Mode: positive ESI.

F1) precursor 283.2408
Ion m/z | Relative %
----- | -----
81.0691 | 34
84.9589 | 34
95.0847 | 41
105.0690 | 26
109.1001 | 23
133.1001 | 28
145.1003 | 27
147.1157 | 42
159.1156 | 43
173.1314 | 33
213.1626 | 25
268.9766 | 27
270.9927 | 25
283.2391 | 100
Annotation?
Tentative composition C21H31+. Confidence 0.80. Observed at 1062 s.
Fragment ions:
  283.2391: precursor
  213.1626: C16H21+
  173.1314: C13H17+
  159.1156: C12H15+
  147.1157: C11H15+
  145.1003: C11H13+
  133.1001: C10H13+
  109.1001: C8H13+
  105.0690: C8H9+
  95.0847: C7H11+
  81.0691: C6H9+

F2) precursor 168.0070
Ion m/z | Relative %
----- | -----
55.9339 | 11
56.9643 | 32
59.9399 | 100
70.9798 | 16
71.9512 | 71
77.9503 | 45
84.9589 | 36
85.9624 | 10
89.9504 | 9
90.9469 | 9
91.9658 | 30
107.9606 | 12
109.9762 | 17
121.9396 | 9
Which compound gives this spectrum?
Reads as inorganic or metal-containing ion. Confidence 0.80. Observed at 1063 s.

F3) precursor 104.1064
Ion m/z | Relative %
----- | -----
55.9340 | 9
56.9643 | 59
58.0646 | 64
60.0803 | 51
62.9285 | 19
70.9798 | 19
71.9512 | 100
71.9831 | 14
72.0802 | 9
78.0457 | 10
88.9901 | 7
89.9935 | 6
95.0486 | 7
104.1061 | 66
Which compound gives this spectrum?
Tentative composition C5H14NO+. Possibly formed in the source. Much of the strong signal is not assigned to this ion. Observed at 1063 s.

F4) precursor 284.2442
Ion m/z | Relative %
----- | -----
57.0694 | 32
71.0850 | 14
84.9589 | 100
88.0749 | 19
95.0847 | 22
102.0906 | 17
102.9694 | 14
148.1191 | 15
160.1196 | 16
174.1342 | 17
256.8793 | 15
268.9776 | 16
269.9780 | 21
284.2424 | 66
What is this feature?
Tentative composition C21H31+. The selected precursor is its M+1 isotope peak. Observed at 1064 s.

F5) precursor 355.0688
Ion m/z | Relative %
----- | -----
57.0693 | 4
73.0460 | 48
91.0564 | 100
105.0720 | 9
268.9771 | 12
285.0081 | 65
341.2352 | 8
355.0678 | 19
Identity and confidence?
Reads as siloxane background ion. Confidence 0.95. Observed at 1066 s.

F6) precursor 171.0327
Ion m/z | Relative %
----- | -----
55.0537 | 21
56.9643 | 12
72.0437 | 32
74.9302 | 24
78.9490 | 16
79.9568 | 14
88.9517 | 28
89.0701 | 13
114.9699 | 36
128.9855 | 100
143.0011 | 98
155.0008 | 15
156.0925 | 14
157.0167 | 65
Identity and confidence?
Reads as inorganic or metal-containing ion. This scan alone may not settle the call. Confidence 0.78. Observed at 1066 s.

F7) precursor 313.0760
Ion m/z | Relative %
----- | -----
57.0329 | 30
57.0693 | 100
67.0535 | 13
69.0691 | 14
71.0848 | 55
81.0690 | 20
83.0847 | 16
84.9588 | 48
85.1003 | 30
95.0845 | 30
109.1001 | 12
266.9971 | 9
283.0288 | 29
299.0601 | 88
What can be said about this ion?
Fragments with one fitting formula: 109.1001 C8H13+, 95.0845 C7H11+, 85.1003 C6H13+, 83.0847 C6H11+, 81.0690 C6H9+, 71.0848 C5H11+, 69.0691 C5H9+, 67.0535 C5H7+, 57.0693 C4H9+, 57.0329 C3H5O+. Observed at 1064 s.

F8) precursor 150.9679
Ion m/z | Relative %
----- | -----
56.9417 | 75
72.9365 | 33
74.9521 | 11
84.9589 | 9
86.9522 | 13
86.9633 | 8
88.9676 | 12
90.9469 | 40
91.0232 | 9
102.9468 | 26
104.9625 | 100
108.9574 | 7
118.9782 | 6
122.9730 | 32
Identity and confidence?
Reads as inorganic or metal-containing ion. Confidence 0.80. Observed at 1060 s.

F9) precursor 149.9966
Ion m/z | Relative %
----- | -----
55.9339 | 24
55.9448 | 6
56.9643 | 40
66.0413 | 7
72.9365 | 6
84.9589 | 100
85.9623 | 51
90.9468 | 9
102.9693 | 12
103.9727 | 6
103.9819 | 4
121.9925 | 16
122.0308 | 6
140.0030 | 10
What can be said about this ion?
Reads as inorganic or metal-containing ion. Confidence 0.80. Observed at 1063 s.

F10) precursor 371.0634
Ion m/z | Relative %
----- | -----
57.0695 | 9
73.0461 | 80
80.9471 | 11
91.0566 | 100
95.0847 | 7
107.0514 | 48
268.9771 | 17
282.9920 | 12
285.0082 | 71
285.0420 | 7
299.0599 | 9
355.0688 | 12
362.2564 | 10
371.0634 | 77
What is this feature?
Reads as siloxane background ion. Confidence 0.95. Observed at 1062 s.

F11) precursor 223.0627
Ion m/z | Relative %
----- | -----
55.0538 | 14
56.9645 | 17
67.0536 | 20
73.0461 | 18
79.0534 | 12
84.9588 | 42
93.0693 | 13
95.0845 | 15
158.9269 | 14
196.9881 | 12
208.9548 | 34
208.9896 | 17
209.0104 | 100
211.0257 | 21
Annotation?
Fragments with one fitting formula: 95.0845 C7H11+, 93.0693 C7H9+, 79.0534 C6H7+, 67.0536 C5H7+, 55.0538 C4H7+. Observed at 1064 s.

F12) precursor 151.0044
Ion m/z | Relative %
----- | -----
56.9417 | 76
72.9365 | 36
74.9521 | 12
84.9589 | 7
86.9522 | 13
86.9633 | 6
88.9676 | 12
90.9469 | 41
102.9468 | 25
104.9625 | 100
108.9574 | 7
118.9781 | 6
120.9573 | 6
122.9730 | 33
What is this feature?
Reads as inorganic or metal-containing ion. Confidence 0.80. Observed at 1062 s.

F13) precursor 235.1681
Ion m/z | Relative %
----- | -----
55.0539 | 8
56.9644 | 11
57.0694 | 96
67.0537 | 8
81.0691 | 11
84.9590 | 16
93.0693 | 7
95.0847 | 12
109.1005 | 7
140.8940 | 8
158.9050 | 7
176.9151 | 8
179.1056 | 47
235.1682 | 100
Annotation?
[M+H]+ of C15H22O2; a weak lead is 3,5-Ditert-butyl-4-hydroxybenzaldehyde, CC(C)(C)c1cc(C=O)cc(C(C)(C)C)c1O or something close to it. Confidence 0.53. Observed at 1060 s.
Fragment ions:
  235.1682: precursor
  179.1056: C11H15O2+
  109.1005: C8H13+
  95.0847: C7H11+
  93.0693: C7H9+
  81.0691: C6H9+
  67.0537: C5H7+
  57.0694: C4H9+
  55.0539: C4H7+
Possible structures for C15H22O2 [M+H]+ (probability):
  3,5-Ditert-butyl-4-hydroxybenzaldehyde, CC(C)(C)c1cc(C=O)cc(C(C)(C)C)c1O (26%)
  3,5-Di-tert-butylsalicylaldehyde, CC(C)(C)c1cc(C=O)c(O)c(C(C)(C)C)c1 (12%)
  none of these (62%)

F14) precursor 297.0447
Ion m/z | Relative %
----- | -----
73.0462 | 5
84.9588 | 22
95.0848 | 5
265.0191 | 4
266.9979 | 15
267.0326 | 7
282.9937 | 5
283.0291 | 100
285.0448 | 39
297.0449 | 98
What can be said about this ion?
Formula candidates: C10H17O6S2+ (67% of fragment height); C10H9N4O7+ (56% of fragment height). Top candidate: [M+H]+ of C10H16O6S2. Under C10H17O6S2+: fragments: 283.0291 C9H15O6S2+, 267.0326 C9H15O5S2+, 266.9979 C8H11O6S2+, 95.0848 C7H11+. Observed at 1062 s.

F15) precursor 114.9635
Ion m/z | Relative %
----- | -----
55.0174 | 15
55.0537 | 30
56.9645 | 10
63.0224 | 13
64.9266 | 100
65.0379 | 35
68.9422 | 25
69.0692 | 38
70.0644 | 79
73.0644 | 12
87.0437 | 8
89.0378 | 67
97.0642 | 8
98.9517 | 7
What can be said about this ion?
Unassigned. Observed at 1065 s.

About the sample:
Source: Homo sapiens
MS platform: Orbitrap Fusion Lumos
Study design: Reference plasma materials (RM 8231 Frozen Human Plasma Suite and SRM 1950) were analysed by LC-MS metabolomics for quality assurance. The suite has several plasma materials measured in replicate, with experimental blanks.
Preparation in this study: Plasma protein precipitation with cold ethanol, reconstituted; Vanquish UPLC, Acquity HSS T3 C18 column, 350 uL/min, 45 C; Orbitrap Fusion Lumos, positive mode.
Extract: cold ethanol protein precipitation
Material: plasma (NIST SRM 1950)
Method: C18 HSS T3, positive mode
Data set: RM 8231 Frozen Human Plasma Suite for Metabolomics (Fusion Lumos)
